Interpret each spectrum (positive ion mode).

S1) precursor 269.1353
vs (50-100%) at m/z 269.1356 [precursor].
m (4-15%) at m/z 81.0699 [C6H9+ loss of C6H13NaO5] 85.0647 [C5H9O+ loss of C7H13NaO4] 95.0856 [C7H11+ loss of C5H11NaO5] 127.0753 [C7H11O2+ loss of C5H11NaO3] 136.0620 149.0122 177.0069.
w (0-4%) at m/z 69.0700 [C5H9+] 93.0698 [C7H9+ loss of C5H13NaO5] 97.0647 [C6H9O+ loss of C6H13NaO4] 107.0853 [C8H11+ loss of C4H11NaO5] 109.0647 [C7H9O+ loss of C5H13NaO4] 121.1012 [C9H13+ loss of C3H9NaO5] 131.0021 135.1170 [C10H15+ loss of C2H7NaO5] 195.0174 205.1227.
Call: Best ion formula, uncertain: C12H22NaO5+. Another ion of the same compound would help confirm this. Observed at 3.2 min.

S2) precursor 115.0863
vs (50-100%) at m/z 115.0865 [precursor].
s (15-50%) at m/z 58.0654 [C3H8N+ loss of C2H3NO].
m (4-15%) at m/z 87.0917 [C4H11N2+ loss of CO].
w (0-4%) at m/z 56.0498 [C3H6N+ loss of C2H5NO].
Call: [M+H]+ of C5H10N2O; best candidate, uncertain: 1,3-Dimethyl-2-imidazolidinone, CN1CCN(C)C1=O. Observed at 3.2 min.
Chance of each structure for C5H10N2O [M+H]+: 0.68 1,3-Dimethyl-2-imidazolidinone, CN1CCN(C)C1=O | 0.07 1-methylpiperazin-2-one, CN1CCNCC1=O | 0.25 none of these

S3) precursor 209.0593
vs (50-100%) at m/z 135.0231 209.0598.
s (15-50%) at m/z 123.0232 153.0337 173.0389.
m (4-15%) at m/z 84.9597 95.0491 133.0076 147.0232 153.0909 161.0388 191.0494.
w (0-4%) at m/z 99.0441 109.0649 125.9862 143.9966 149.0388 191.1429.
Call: Reads as calcium adduct ion (CaC8H13N2O2+). This scan alone may not settle the call. Observed at 3.3 min.

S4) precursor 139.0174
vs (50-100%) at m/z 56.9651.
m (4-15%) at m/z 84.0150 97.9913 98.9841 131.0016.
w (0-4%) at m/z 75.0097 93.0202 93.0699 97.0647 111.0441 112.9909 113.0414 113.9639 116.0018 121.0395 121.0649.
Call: Reads as calcium adduct ion (CaC4H7N2O+). Observed at 3.3 min.

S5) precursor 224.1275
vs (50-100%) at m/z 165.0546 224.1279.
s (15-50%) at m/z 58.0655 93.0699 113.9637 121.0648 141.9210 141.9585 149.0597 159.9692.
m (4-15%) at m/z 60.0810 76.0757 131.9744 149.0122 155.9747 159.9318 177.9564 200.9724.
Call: Best ion formula, uncertain: C12H18NO3+. This scan alone may not settle the call. Observed at 3.3 min.

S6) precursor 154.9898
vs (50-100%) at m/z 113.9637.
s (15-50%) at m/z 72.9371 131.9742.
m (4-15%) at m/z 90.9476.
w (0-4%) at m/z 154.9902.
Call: Reads as inorganic or metal-containing ion. Observed at 3.3 min.

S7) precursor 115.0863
vs (50-100%) at m/z 115.0865 [precursor].
s (15-50%) at m/z 58.0654 [C3H8N+ loss of C2H3NO].
m (4-15%) at m/z 87.0916 [C4H11N2+ loss of CO].
w (0-4%) at m/z 56.0498 [C3H6N+ loss of C2H5NO].
Call: [M+H]+ of C5H10N2O; best candidate, uncertain: 1,3-Dimethyl-2-imidazolidinone, CN1CCN(C)C1=O. Observed at 3.3 min.
Chance of each structure for C5H10N2O [M+H]+: 0.68 1,3-Dimethyl-2-imidazolidinone, CN1CCN(C)C1=O | 0.07 1-methylpiperazin-2-one, CN1CCNCC1=O | 0.25 none of these

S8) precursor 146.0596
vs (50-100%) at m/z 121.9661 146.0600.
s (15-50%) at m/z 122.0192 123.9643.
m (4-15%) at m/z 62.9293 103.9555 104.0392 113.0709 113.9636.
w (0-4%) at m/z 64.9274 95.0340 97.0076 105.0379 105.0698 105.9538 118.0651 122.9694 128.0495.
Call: Ion formula C9H8NO+; adduct and structure open. May be an in-source fragment. Much of the strong signal is not assigned to this ion. Observed at 3.4 min.

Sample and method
Organism: Gorilla gorilla
Acquired on: Q Exactive
Sample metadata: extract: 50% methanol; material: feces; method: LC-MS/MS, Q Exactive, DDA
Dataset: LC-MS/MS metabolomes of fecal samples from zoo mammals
Keywords: Feces
